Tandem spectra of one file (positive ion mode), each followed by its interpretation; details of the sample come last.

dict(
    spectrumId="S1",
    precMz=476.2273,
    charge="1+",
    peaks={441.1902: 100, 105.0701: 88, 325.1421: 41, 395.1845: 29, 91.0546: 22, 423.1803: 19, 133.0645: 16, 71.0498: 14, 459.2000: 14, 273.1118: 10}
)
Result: By mass alone: 105.0701 C8H9+, 91.0546 C7H7+, 71.0498 C4H7O+. Often a marker: 91.0546 (benzyl or tropylium); isomers are possible. Retention 2.1 min.

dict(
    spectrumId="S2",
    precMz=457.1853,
    peaks={131.0490: (100, "C9H7O+"), 105.0701: (91, "C8H9+"), 439.1734: 48, 421.1630: 40, 221.1167: 27, 91.0546: (26, "C7H7+"), 323.1270: 25, 457.1853: (24, "precursor"), 393.1694: 23, 289.1067: 22}
)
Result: Likely formula C25H28O8 ([M+H]+, ion C25H29O8+). Estimated probability 0.87. Retention 2.2 min.

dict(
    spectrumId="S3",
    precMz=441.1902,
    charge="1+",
    peaks={105.0702: (100, "C8H9+"), 325.1430: 49, 91.0547: (49, "C7H7+"), 395.1838: 38, 441.1905: (26, "precursor"), 423.1782: 24, 133.0648: (19, "C9H9O+"), 71.0499: (17, "C4H7O+"), 379.1909: (14, "C24H27O4+"), 211.1114: 12}
)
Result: Best ion formula, uncertain: C25H29O7+. Estimated probability 0.82. Retention 2.1 min.

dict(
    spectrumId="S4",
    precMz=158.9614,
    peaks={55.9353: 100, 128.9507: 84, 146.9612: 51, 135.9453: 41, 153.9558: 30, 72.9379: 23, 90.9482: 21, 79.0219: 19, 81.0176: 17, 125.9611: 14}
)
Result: Likely inorganic or metal-containing ion. Estimated probability 0.80. Retention 2.2 min.

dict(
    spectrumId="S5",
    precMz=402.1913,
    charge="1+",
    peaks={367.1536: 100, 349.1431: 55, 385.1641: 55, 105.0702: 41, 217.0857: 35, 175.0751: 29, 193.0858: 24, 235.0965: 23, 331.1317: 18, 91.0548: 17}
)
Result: Best ion formula, uncertain: C22H28NO6+. This ion alone may not settle the call. Retention 2.1 min.

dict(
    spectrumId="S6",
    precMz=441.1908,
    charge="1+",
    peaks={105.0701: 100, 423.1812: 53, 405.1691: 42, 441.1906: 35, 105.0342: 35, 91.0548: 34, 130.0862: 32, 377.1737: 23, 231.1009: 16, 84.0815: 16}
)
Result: Mass differences fit H2O to 423.1812. By mass alone: 105.0701 C8H9+, 91.0548 C7H7+, 84.0815 C5H10N+. Often a marker: 91.0548 (benzyl or tropylium), 84.0815 (lysine or pipecolate immonium); isomers are possible. Retention 2.2 min.

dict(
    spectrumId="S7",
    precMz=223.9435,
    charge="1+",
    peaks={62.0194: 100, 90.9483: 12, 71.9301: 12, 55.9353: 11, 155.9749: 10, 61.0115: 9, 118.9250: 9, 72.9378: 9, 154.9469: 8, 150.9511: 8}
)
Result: Likely inorganic or metal-containing ion. Estimated probability 0.80. Retention 2.2 min.

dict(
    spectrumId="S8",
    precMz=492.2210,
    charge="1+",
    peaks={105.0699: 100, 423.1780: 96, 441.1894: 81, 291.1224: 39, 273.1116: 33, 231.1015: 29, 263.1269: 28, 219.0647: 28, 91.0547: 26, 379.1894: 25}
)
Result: By mass alone: 105.0699 C8H9+, 91.0547 C7H7+. Often a marker: 91.0547 (benzyl or tropylium); isomers are possible. Retention 2.2 min.

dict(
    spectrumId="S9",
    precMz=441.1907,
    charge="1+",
    peaks={105.0702: (100, "C8H9+"), 91.0547: (37, "C7H7+"), 441.1895: (27, "precursor"), 423.1800: 24, 405.1693: 21, 273.1114: 18, 249.1118: 17, 353.1378: 16, 291.1234: (15, "C16H19O5+"), 71.0500: (15, "C4H7O+")}
)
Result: Likely formula C25H28O7 ([M+H]+, ion C25H29O7+). Estimated probability 0.84. Retention 2.2 min.

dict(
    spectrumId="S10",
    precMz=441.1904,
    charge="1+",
    peaks={105.0700: (100, "C8H9+"), 91.0546: (32, "C7H7+"), 423.1788: 25, 441.1887: (20, "precursor"), 325.1427: 16, 365.1730: 15, 133.0647: (15, "C9H9O+"), 377.1736: 14, 411.1779: 14, 273.1102: 14}
)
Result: Best ion formula, uncertain: C25H29O7+. Estimated probability 0.82. Retention 2.1 min.

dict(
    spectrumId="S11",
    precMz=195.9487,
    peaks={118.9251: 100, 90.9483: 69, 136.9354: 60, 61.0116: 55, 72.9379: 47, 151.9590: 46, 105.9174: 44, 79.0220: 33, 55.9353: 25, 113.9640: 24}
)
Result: Likely inorganic or metal-containing ion. Estimated probability 0.80. Retention 2.2 min.

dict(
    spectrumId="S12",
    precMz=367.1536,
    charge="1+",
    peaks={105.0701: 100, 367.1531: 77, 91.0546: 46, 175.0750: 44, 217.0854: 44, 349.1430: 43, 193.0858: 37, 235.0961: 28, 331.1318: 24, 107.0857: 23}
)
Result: By mass alone: 107.0857 C8H11+, 105.0701 C8H9+, 91.0546 C7H7+. Often a marker: 91.0546 (benzyl or tropylium); isomers are possible. Retention 2.1 min.

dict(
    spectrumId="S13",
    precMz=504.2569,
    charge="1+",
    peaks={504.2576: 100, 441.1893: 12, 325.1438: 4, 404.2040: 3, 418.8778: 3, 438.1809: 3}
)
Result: Best ion formula, uncertain: C25H39NNaO8+. Retention 2.1 min.

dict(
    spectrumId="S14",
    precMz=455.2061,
    peaks={113.0600: (100, "C6H9O2+"), 105.0702: (57, "C8H9+"), 95.0496: (35, "C6H7O+"), 85.0654: (25, "C5H9O+"), 91.0547: (23, "C7H7+"), 67.0550: (22, "C5H7+"), 343.1539: 19, 437.1980: (9, "C26H29O6+"), 111.0805: (9, "C7H11O+"), 71.0500: (8, "C4H7O+")}
)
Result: Best ion formula, uncertain: C26H31O7+. Estimated probability 0.76. Retention 2.2 min.

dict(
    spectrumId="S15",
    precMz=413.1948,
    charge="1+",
    peaks={105.0703: (100, "C8H9+"), 204.1019: 60, 91.0548: (38, "C7H7+"), 325.1438: (33, "C20H21O4+"), 395.1848: 27, 201.0551: (18, "C12H9O3+"), 133.0651: (17, "C9H9O+"), 107.0862: (16, "C8H11+"), 71.0498: (15, "C4H7O+"), 311.1273: 13}
)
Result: Best ion formula, uncertain: C24H29O6+. This ion alone may not settle the call. Estimated probability 0.66. Retention 2.2 min.

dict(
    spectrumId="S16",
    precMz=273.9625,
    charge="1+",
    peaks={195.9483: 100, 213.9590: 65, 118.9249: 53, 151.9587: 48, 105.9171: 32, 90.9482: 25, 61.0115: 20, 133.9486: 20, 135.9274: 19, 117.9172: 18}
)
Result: Likely inorganic or metal-containing ion. Estimated probability 0.80. Retention 2.2 min.

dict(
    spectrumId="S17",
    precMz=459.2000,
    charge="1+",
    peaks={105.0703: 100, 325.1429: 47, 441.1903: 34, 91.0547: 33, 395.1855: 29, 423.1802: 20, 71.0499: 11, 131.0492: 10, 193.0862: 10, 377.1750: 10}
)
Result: Mass differences fit H2O to 441.1903, 2 H2O to 423.1802, CH2O2 + H2O to 395.1855. By mass alone: 105.0703 C8H9+, 91.0547 C7H7+, 71.0499 C4H7O+. Often a marker: 91.0547 (benzyl or tropylium); isomers are possible. Ranked ion formulas (unconfirmed): C24H28N4NaO4+, score 0.17. Retention 2.2 min.

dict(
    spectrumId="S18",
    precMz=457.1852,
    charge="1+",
    peaks={131.0491: (100, "C9H7O+"), 323.1273: 47, 439.1738: 39, 393.1688: 37, 105.0701: (25, "C8H9+"), 421.1646: (20, "C25H25O6+"), 457.1855: (19, "precursor"), 181.0129: (17, "C8H5O5+"), 219.0648: 17, 221.1172: (16, "C13H17O3+")}
)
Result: Likely formula C25H28O8 ([M+H]+, ion C25H29O8+). Estimated probability 0.87. Retention 2.3 min.

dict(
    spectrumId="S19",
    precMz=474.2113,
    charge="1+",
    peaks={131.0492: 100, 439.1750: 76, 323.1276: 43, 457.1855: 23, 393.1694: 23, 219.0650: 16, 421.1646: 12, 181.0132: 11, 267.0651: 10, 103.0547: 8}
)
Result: Likely formula C25H28O8 ([M+NH4]+, ion C25H32NO8+). Retention 2.2 min.

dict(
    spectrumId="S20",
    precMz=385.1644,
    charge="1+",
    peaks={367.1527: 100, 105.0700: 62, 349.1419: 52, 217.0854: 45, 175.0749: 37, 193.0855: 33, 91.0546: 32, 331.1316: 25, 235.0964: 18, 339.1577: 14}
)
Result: Best ion formula, uncertain: C22H25O6+. This ion alone may not settle the call. Retention 2.2 min.

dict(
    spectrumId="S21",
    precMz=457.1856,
    peaks={131.0492: (100, "C9H7O+"), 323.1276: 37, 393.1696: (24, "C24H25O5+"), 439.1746: 23, 219.0652: (16, "C12H11O4+"), 105.0703: (14, "C8H9+"), 421.1653: (10, "C25H25O6+"), 181.0132: (9, "C8H5O5+"), 221.1168: 9, 103.0546: (8, "C8H7+")}
)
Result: Likely formula C25H28O8 ([M+H]+, ion C25H29O8+). Estimated probability 0.86. Retention 2.2 min.

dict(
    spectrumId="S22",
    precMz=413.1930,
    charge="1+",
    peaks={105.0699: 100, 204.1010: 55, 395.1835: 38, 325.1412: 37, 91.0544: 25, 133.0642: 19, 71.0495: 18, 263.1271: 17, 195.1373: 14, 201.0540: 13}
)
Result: Mass differences fit H2O to 395.1835. By mass alone: 105.0699 C8H9+, 91.0544 C7H7+, 71.0495 C4H7O+. Often a marker: 91.0544 (benzyl or tropylium); isomers are possible. Retention 2.1 min.

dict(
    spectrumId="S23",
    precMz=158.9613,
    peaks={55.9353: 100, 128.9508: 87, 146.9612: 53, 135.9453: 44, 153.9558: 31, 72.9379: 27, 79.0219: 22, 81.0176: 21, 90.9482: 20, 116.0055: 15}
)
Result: Likely inorganic or metal-containing ion. Estimated probability 0.80. Retention 2.3 min.

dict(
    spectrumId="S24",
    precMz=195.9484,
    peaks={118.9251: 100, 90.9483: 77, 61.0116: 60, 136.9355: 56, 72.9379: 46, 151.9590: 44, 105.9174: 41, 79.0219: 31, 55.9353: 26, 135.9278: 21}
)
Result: Likely inorganic or metal-containing ion. Estimated probability 0.80. Retention 2.2 min.

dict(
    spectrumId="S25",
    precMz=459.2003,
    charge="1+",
    peaks={105.0702: (100, "C8H9+"), 325.1428: 37, 441.1901: 35, 91.0547: (34, "C7H7+"), 395.1847: 33, 423.1791: 20, 133.0648: (12, "C9H9O+"), 273.1122: (12, "C16H17O4+"), 71.0501: (12, "C4H7O+"), 233.0433: 9}
)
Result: Best ion formula, uncertain: C25H31O8+. This ion alone may not settle the call. Estimated probability 0.54. Retention 2.2 min.

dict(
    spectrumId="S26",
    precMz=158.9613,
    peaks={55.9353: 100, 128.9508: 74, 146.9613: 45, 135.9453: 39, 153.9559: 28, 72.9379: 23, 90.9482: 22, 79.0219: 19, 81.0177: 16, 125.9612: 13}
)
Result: Likely inorganic or metal-containing ion. Estimated probability 0.80. Retention 2.2 min.

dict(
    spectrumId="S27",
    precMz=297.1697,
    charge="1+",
    peaks={247.1329: (100, "C15H19O3+"), 265.1428: 76, 297.1694: (60, "precursor"), 203.1434: (47, "C14H19O+"), 261.0754: 45, 205.1229: (44, "C13H17O2+"), 139.0753: (35, "C8H11O2+"), 105.0702: (33, "C8H9+"), 219.1378: 31, 279.1591: (30, "C16H23O4+")}
)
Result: Likely formula C16H24O5 ([M+H]+, ion C16H25O5+). Estimated probability 0.72. Retention 2.2 min.

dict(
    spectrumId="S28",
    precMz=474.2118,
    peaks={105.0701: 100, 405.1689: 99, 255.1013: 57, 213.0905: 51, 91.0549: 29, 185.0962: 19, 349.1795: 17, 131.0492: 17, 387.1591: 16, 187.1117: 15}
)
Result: Ion formula C25H32NO8+; adduct and structure open. A better scan would help confirm this. Retention 2.1 min.

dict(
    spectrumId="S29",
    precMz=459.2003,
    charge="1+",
    peaks={105.0701: (100, "C8H9+"), 325.1427: 46, 395.1845: 35, 91.0546: (31, "C7H7+"), 441.1895: 30, 133.0647: (16, "C9H9O+"), 71.0498: (15, "C4H7O+"), 423.1783: 14, 233.0441: 12, 203.0709: (8, "C12H11O3+")}
)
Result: Best ion formula, uncertain: C25H31O8+. This ion alone may not settle the call. Estimated probability 0.67. Retention 2.1 min.

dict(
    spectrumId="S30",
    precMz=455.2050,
    peaks={105.0702: (100, "C8H9+"), 91.0547: (46, "C7H7+"), 219.0650: 33, 291.1221: 25, 263.1271: 19, 455.2022: 18, 423.1801: 16, 405.1693: 15, 113.0596: (14, "C6H9O2+"), 437.1943: 14}
)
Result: Best ion formula, uncertain: C26H31O7+. A better scan would help confirm this. Estimated probability 0.71. Retention 2.3 min.

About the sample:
Species: Secamone ligustrifolia
Mass spectrometer: Q Exactive
Preparation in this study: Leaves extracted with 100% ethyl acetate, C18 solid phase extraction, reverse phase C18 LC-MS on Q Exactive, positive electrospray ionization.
Sample metadata: extract: ethyl acetate (100%); method: Q Exactive, reverse phase C18, ESI positive; material: leaves
Study: sdiv ecometabolomics toydataset
Tags: ecometabolomics
